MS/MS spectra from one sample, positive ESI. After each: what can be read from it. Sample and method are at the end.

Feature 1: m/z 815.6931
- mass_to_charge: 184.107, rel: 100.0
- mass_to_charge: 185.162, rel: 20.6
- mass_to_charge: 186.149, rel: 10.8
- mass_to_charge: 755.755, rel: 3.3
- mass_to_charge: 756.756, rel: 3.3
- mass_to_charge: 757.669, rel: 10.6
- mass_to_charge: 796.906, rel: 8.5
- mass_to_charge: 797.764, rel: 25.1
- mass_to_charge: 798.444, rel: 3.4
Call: Tentative composition C47H94N2O6P+. The selected precursor is its M+2 isotope peak. Eluted at 23.5 min.

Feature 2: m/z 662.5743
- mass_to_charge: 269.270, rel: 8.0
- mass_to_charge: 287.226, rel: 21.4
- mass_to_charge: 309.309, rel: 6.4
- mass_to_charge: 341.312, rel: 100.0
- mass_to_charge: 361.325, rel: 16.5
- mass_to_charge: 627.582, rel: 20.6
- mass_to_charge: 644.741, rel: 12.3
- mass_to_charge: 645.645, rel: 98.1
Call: Tentative composition C41H76NO5+. A better scan would help confirm this. Much of the strong signal is not assigned to this ion. Eluted at 23.5 min.

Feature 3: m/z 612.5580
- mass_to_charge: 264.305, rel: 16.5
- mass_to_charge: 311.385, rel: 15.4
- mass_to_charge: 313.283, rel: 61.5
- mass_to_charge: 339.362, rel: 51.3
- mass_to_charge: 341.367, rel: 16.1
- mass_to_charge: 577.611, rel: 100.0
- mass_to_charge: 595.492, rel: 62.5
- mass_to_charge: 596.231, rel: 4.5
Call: Tentative composition C37H74NO5+. Much of the strong signal is not assigned to this ion. Eluted at 23.5 min.

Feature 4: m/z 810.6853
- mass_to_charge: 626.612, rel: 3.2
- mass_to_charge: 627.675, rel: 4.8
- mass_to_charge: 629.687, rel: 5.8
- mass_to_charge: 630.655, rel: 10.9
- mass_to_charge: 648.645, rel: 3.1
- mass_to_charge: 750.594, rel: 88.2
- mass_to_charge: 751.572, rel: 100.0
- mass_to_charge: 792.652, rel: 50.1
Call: Tentative composition C48H92NO8+. A better scan would help confirm this. Eluted at 23.6 min.

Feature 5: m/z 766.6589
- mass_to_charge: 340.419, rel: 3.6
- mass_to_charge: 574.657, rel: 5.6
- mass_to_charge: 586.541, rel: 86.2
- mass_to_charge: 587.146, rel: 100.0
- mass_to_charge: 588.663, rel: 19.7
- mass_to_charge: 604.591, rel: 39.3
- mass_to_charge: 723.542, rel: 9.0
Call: The ion is C46H88NO7+. A better scan would help confirm this. Eluted at 23.7 min.

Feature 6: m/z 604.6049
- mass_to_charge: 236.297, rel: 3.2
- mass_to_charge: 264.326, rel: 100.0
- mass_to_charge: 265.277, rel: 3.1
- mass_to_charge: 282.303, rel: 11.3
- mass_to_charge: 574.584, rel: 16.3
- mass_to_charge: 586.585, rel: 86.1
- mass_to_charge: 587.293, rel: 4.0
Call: The ion is C40H78NO2+. A better scan would help confirm this. Much of the strong signal is not assigned to this ion. Eluted at 23.7 min.

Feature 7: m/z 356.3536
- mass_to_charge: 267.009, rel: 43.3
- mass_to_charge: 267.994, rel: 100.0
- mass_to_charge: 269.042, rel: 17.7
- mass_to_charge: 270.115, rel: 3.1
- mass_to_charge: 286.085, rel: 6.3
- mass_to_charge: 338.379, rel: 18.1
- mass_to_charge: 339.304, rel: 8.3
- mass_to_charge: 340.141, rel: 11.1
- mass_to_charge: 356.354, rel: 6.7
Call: Tentative composition C22H46NO2+. Much of the strong signal is not assigned to this ion. Eluted at 23.7 min.

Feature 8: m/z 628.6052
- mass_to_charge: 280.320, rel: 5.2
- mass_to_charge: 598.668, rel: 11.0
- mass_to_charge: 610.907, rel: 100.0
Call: Likely inorganic or metal-containing ion. Eluted at 23.8 min.

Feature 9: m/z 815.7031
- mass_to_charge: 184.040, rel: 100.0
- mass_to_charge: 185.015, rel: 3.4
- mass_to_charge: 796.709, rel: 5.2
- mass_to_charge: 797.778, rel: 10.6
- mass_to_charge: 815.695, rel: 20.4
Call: The ion is C47H96N2O6P+. A better scan would help confirm this. Eluted at 23.8 min.

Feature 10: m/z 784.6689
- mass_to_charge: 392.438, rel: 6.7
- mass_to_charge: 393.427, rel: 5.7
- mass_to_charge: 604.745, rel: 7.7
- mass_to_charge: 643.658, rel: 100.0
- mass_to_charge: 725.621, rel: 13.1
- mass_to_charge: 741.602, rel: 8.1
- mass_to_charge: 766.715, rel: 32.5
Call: Tentative composition C46H90NO8+. A better scan would help confirm this. Eluted at 23.8 min.

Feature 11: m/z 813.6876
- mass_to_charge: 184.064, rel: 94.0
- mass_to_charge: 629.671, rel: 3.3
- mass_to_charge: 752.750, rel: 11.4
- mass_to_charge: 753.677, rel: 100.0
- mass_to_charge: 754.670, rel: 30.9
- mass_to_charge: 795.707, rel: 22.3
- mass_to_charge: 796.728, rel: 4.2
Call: Tentative composition C47H94N2O6P+. Eluted at 23.8 min.

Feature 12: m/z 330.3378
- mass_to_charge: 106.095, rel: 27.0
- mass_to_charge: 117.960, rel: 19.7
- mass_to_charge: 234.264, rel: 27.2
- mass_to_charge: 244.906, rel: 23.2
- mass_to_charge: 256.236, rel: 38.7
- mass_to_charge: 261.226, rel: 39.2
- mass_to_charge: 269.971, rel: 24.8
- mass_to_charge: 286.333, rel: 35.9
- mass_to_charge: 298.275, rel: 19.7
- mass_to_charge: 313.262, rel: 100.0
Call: Tentative composition C20H44NO2+. Much of the strong signal is not assigned to this ion. Eluted at 23.8 min.

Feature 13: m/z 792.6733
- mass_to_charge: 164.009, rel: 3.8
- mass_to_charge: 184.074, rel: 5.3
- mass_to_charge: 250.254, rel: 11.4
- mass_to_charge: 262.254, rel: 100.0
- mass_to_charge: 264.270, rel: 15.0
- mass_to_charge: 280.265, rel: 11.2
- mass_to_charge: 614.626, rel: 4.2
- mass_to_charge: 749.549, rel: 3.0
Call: Tentatively the lipid HexCer 42:2;O2 (C48H91NO8, [M+H-H2O]+). Eluted at 23.8 min.
Peak assignments: 614.626 C42H80NO+ | 280.265 C18H34NO+ | 264.270 C18H34N+ | 262.254 C18H32N+ | 250.254 C17H32N+

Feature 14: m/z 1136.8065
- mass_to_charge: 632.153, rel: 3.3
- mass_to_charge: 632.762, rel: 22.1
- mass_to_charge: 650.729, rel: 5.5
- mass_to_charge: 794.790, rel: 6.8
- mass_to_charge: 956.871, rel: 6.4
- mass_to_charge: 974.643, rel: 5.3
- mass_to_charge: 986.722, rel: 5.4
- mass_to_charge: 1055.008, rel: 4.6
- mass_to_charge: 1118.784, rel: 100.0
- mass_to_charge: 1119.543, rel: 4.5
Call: Tentative composition C60H114NO18+. Eluted at 23.9 min.

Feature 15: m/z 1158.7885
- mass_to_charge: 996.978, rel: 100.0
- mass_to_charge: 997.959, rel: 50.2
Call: Tentative composition C60H113NNaO18+. Another ion of the same compound would help confirm this. Eluted at 23.9 min.

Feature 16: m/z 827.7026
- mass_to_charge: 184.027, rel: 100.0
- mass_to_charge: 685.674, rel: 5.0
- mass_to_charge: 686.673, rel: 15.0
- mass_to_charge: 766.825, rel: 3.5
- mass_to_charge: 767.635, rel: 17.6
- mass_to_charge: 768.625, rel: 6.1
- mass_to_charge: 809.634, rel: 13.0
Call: Tentative composition C48H96N2O6P+. A better scan would help confirm this. Eluted at 23.9 min.

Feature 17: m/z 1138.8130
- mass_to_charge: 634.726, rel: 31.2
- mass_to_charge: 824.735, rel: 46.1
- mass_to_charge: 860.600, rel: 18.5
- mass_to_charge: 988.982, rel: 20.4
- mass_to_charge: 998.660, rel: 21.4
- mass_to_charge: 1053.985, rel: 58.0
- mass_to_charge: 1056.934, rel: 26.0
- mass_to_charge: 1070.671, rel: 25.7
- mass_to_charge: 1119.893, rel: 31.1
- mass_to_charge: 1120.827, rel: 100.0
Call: Tentative composition C60H114NO18+. The selected precursor is its M+2 isotope peak. Eluted at 23.9 min.

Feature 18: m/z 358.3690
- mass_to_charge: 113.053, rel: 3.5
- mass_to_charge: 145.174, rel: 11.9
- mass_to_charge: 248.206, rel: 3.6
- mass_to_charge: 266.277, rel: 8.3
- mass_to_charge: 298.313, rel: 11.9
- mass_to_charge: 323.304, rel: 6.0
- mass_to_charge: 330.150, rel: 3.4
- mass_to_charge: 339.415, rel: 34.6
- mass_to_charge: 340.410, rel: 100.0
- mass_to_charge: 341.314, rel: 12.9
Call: Tentative composition C22H48NO2+. Much of the strong signal is not assigned to this ion. Eluted at 23.9 min.

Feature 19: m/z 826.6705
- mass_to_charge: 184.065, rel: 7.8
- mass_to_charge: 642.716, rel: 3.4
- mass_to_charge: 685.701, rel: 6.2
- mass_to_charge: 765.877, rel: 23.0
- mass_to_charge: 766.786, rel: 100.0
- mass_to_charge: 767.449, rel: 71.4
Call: Tentative composition C48H93NO7P+. A better scan would help confirm this. Much of the strong signal is not assigned to this ion. Eluted at 24.0 min.

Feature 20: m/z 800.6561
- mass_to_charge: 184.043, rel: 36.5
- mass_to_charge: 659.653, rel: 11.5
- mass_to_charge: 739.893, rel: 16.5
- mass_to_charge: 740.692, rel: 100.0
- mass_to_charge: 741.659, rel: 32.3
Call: Tentative composition C46H91NO7P+. A better scan would help confirm this. Much of the strong signal is not assigned to this ion. Eluted at 24.0 min.

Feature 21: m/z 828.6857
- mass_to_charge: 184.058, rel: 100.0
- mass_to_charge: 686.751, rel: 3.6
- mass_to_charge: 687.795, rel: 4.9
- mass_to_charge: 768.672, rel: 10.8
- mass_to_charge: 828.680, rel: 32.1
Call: Tentative composition C48H95NO7P+. A better scan would help confirm this. Eluted at 24.1 min.

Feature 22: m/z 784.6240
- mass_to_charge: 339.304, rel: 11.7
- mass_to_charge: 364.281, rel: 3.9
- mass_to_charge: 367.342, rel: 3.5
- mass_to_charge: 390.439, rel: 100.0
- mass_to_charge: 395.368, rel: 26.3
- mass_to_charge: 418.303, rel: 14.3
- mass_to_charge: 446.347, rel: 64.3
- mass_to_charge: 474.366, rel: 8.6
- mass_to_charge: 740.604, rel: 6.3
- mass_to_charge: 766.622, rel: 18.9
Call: Tentative composition C45H87NO7P+. A better scan would help confirm this. Eluted at 24.1 min.

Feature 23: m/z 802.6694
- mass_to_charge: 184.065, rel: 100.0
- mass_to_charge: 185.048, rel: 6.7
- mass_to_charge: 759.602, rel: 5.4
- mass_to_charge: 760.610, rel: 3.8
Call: Tentative composition C46H93NO7P+. A better scan would help confirm this. Eluted at 24.1 min.

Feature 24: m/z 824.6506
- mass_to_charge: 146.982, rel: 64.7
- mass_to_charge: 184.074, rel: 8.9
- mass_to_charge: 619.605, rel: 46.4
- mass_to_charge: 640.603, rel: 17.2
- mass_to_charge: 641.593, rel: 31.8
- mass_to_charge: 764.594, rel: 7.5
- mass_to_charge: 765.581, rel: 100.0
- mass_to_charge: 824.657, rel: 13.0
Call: Tentative composition C46H92NNaO7P+. Eluted at 24.1 min.
Peak assignments: 824.657 C46H92NNaO7P+ precursor | 765.581 C43H83NaO7P+ (C3H9N lost) | 764.594 C43H84NNaO6P+ (C3H8O lost) | 640.603 C41H79NNaO2+ | 619.605 C41H79O3+ | 146.982 C2H5NaO4P+

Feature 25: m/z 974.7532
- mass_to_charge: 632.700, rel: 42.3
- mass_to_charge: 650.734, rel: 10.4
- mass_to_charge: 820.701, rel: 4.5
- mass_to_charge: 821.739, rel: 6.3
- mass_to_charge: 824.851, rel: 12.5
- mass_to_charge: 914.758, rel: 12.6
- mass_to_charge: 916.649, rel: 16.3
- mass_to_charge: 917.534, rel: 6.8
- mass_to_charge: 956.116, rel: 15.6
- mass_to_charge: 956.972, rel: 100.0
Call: Tentative composition C54H104NO13+. A better scan would help confirm this. Much of the strong signal is not assigned to this ion. Eluted at 24.1 min.

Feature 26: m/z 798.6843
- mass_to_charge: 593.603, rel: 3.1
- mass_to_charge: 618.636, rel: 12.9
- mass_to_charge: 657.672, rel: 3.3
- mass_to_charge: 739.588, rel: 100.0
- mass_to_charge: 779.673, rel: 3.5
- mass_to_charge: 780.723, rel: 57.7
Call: Tentative composition C47H92NO8+. A better scan would help confirm this. Much of the strong signal is not assigned to this ion. Eluted at 24.1 min.

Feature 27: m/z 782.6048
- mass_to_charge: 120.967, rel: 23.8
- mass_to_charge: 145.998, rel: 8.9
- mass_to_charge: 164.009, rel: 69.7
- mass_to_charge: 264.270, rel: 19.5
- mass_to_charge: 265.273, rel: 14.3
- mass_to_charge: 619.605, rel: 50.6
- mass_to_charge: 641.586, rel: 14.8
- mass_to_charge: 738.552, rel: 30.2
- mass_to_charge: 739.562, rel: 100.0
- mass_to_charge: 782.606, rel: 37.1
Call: Tentatively the lipid PE O-38:1 (C43H86NO7P, [M+Na]+). Eluted at 24.2 min.
Peak assignments: 782.606 C43H86NNaO7P+ precursor | 739.562 C41H81NaO7P+ (C2H5N lost) | 641.586 C41H78NaO3+ | 619.605 C41H79O3+ | 264.270 C18H34N+ | 164.009 C2H8NNaO4P+ | 145.998 C2H6NNaO3P+

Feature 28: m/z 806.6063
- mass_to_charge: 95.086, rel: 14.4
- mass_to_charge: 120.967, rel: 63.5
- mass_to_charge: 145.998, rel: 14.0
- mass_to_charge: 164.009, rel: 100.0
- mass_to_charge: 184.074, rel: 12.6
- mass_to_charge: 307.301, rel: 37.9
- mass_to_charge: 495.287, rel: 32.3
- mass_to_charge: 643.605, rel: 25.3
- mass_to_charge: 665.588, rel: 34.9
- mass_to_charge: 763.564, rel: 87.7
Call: Tentative composition C45H86NNaO7P+. Class: Glycerophospholipids. Eluted at 24.3 min.
Peak assignments: 763.564 C43H81NaO7P+ (C2H5N lost) | 643.605 C43H79O3+ | 495.287 C25H45NaO6P+ | 307.301 C21H39O+ | 164.009 C2H8NNaO4P+ | 145.998 C2H6NNaO3P+ | 95.086 C7H11+

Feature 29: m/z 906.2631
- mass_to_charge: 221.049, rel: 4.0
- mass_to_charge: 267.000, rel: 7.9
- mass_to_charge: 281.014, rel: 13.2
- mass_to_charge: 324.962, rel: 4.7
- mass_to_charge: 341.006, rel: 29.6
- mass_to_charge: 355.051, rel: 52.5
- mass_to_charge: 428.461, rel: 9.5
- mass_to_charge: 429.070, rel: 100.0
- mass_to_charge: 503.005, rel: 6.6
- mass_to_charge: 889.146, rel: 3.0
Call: Likely siloxane background ion. A better scan would help confirm this. Eluted at 24.3 min.

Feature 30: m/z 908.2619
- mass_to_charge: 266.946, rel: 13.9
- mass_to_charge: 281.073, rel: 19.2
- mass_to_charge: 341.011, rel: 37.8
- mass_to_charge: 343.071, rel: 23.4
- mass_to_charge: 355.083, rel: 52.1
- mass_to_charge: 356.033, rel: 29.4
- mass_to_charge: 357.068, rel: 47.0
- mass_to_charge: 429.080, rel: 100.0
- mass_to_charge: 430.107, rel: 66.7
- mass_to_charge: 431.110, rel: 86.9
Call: Likely siloxane background ion. A better scan would help confirm this. Eluted at 24.3 min.

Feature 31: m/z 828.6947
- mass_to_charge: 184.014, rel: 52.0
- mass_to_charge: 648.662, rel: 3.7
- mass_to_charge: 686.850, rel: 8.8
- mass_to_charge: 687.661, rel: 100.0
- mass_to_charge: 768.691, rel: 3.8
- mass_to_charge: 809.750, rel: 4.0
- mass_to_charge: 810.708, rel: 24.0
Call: Tentative composition C48H94NO9+. A better scan would help confirm this. Eluted at 24.3 min.

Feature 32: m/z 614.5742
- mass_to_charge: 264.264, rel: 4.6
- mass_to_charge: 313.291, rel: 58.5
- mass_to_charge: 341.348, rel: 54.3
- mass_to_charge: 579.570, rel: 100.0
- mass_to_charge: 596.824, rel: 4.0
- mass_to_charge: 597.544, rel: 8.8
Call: Tentative composition C37H76NO5+. A better scan would help confirm this. Eluted at 24.4 min.

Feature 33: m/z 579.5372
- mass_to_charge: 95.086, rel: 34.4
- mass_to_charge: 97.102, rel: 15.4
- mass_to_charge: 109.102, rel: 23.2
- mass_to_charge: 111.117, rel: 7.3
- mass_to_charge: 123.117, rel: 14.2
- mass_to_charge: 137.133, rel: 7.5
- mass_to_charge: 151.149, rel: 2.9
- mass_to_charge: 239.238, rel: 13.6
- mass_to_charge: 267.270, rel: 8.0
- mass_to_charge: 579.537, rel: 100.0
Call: Tentative composition C37H71O4+. Eluted at 24.4 min.
Peak assignments: 579.537 C37H71O4+ precursor | 267.270 C18H35O+ | 239.238 C16H31O+ | 151.149 C11H19+ | 137.133 C10H17+ | 123.117 C9H15+ | 111.117 C8H15+ | 109.102 C8H13+ | 97.102 C7H13+ | 95.086 C7H11+

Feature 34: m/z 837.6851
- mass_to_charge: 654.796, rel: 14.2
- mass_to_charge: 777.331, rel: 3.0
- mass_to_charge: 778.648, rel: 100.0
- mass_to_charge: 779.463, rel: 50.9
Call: Likely formula C47H95N2O6P ([M+Na]+, ion C47H95N2NaO6P+). Class: Sphingolipids. A better scan would help confirm this. Eluted at 24.4 min.

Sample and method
Source: Homo sapiens
MS platform: LTQ Orbitrap Velos
Preparation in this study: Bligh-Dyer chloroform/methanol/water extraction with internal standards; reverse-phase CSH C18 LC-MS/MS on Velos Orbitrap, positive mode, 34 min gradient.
Treatment: viral protein orf6 plasmid
Strain: HEK293T
Material: cells
Time: 48 h
Dataset: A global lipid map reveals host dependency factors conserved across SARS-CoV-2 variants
